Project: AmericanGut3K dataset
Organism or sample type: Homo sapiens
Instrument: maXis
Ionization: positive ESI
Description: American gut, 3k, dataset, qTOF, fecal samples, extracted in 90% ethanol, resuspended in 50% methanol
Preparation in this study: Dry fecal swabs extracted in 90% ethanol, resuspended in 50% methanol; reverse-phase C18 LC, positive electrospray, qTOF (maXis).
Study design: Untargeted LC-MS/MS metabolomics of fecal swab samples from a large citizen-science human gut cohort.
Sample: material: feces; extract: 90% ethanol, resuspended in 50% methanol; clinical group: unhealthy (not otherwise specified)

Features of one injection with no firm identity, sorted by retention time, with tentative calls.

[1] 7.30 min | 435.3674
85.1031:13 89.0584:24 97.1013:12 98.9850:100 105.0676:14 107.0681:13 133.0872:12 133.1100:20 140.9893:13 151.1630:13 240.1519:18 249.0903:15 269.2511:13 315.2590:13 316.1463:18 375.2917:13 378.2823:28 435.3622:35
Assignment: Composition C24H51O6+; not identified further. This scan alone may not settle the call. Much of the strong signal is not assigned to this ion.

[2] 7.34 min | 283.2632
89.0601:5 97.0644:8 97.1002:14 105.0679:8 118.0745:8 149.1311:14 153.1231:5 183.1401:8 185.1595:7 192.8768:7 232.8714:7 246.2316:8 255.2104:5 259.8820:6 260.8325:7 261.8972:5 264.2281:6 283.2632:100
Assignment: Tentative composition C18H35O2+.

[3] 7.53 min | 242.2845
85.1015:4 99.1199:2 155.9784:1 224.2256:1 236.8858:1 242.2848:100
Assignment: Composition C16H36N+; not identified further.

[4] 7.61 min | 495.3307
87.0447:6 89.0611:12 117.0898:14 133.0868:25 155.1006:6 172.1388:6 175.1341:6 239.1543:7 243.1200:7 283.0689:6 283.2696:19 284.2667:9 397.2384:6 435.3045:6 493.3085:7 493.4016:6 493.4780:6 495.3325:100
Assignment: Tentative composition C28H47O7+. This scan alone may not settle the call.

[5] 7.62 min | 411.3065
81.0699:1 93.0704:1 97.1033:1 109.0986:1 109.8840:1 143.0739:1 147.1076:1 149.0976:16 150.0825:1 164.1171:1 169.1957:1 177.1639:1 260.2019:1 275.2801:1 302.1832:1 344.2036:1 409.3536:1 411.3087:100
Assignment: Tentative composition C22H44NaO5+. Another ion of the same compound would help confirm this.

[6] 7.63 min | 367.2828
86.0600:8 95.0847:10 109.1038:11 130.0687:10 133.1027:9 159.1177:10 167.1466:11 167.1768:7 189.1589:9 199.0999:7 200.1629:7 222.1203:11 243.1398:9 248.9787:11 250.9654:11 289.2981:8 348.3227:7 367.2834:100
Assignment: Tentative composition C22H39O4+. This scan alone may not settle the call.

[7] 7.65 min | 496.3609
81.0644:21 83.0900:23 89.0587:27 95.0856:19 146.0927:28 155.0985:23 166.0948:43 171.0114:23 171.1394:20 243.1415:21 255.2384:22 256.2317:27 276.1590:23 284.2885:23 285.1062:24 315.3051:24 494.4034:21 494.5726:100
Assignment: Tentative composition C28H50NO6+. This scan alone may not settle the call.

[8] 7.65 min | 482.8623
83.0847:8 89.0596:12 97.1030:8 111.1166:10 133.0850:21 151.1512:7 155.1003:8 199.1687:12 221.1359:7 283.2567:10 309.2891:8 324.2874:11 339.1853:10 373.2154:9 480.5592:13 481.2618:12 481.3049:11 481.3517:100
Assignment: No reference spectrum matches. No confident formula. By mass alone: 111.1166 C8H15+, 89.0596 C4H9O2+, 83.0847 C6H11+.

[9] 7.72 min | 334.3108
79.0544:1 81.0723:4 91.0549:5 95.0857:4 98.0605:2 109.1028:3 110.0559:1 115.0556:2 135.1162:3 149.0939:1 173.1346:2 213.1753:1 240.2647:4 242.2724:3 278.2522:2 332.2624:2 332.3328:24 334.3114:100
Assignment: Tentative composition C22H40NO+.

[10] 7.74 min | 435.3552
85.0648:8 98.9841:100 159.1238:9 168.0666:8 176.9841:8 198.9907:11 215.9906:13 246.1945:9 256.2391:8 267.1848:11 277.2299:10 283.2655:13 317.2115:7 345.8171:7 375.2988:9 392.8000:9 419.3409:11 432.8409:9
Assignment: Tentative composition C24H48N2NaO3+. This scan alone may not settle the call.
Ranked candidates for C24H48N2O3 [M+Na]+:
- 2-amino-6-(octadecanoylamino)hexanoic acid, CCCCCCCCCCCCCCCCCC(=O)NCCCCC(N)C(=O)O 0.33
- none of these 0.67
Peak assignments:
- 85.0648 = C5H9O+
- 375.2988 = C21H40N2NaO2+ (C3H8O lost)

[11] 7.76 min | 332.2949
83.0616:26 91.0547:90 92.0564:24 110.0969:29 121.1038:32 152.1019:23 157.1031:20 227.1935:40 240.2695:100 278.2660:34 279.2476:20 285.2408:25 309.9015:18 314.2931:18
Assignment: Tentative composition C22H38NO+.

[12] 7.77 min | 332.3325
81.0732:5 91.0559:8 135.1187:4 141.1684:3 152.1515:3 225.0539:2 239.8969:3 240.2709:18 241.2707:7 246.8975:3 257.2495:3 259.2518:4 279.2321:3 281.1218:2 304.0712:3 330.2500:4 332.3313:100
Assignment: Tentative composition C23H42N+.

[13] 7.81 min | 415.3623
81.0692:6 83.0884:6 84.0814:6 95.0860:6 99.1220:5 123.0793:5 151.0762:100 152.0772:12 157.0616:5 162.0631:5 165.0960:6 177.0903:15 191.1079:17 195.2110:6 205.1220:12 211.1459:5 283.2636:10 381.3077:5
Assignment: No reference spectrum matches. No confident formula. By mass alone: 95.0860 C7H11+, 84.0814 C5H10N+, 81.0692 C6H9+.

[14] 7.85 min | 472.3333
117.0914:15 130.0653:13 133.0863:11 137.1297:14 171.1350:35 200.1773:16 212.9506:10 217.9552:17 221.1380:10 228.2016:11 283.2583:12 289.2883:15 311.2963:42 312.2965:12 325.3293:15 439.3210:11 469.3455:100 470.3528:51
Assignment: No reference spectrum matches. No confident formula. By mass alone: 130.0653 C9H8N+, 117.0914 C6H13O2+.

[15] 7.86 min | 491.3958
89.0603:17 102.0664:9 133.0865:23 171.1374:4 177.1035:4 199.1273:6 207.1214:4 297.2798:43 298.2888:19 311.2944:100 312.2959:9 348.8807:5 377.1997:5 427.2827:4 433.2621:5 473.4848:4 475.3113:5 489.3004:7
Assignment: Likely formula C27H54O7 ([M+H]+, ion C27H55O7+). This scan alone may not settle the call.
Ranked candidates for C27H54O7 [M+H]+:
- CCCCCCCCCCCCCCCCC(=O)OCCOCCOCCOCCOCCO (in silico) 0.15
- none of these 0.85
Peak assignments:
- 297.2798 = C19H37O2+
- 311.2944 = C20H39O2+

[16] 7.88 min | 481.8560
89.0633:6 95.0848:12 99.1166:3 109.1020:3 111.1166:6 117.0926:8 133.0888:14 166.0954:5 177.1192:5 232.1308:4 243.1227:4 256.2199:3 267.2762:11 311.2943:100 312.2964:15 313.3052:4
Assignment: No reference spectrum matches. No confident formula. By mass alone: 111.1166 C8H15+, 95.0848 C7H11+.

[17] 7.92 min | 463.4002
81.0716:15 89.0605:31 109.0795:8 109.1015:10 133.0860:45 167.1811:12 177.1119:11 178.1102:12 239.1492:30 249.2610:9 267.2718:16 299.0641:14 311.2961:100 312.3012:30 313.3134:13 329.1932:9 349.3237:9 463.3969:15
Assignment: Composition C26H55O6+; not identified further. This scan alone may not settle the call.

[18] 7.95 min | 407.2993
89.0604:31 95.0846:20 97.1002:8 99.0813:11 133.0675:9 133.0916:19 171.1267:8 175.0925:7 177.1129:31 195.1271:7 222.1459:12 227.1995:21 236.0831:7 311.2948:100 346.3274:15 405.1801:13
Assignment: Tentative composition C21H43O7+. This scan alone may not settle the call.
Peak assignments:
- 89.0604 = C4H9O2+
- 95.0846 = C7H11+
- 97.1002 = C7H13+
- 99.0813 = C6H11O+
- 177.1129 = C8H17O4+
- 227.1995 = C14H27O2+
- 311.2948 = C20H39O2+ (CH4O5 lost)

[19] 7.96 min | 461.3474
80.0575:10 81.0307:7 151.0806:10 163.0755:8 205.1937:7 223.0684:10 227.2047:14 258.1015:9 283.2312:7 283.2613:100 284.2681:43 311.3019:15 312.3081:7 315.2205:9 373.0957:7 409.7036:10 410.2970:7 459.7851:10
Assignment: Tentative composition C25H49O7+.
Ranked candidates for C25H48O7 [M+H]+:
- CCCCCCCCCCCCCCCC(=O)OCCOCCOCCOCC(=O)OC 0.06
- CCCCCCCCCCCCCCCC(=O)OCCOCCOCCOCCC(=O)O 0.04
- none of these 0.90
Peak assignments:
- 163.0755 = C10H11O2+
- 205.1937 = C15H25+
- 283.2613 = C18H35O2+

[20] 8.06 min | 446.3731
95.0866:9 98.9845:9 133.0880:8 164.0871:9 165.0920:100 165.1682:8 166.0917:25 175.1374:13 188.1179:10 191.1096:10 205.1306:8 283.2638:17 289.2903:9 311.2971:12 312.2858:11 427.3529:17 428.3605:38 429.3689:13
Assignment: Tentative composition C29H49O3+. What was isolated is the M+1 isotope of that ion.

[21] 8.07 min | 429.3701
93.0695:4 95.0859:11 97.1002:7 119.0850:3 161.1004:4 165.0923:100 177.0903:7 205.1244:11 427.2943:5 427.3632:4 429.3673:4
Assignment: Composition C29H49O2+; not identified further. This scan alone may not settle the call.

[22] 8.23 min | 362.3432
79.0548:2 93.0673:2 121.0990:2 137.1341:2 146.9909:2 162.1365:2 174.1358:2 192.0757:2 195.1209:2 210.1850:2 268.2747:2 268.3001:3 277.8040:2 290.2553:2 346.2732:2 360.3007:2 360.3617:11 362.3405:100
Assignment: Tentative composition C24H44NO+. This scan alone may not settle the call.

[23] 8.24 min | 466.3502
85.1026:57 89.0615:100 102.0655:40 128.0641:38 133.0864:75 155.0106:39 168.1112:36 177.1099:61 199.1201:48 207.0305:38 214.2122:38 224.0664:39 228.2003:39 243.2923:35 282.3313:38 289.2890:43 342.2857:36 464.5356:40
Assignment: Tentative composition C27H48NO5+. This scan alone may not settle the call.

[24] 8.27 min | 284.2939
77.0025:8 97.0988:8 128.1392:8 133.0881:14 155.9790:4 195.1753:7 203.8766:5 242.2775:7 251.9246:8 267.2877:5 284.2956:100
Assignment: Tentative composition C18H38NO+.

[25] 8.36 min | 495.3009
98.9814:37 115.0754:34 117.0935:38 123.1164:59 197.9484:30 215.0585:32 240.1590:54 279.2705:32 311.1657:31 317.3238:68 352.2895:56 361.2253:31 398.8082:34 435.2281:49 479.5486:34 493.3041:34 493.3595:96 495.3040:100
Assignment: Tentative composition C29H45NaO3P+. Another ion of the same compound would help confirm this.
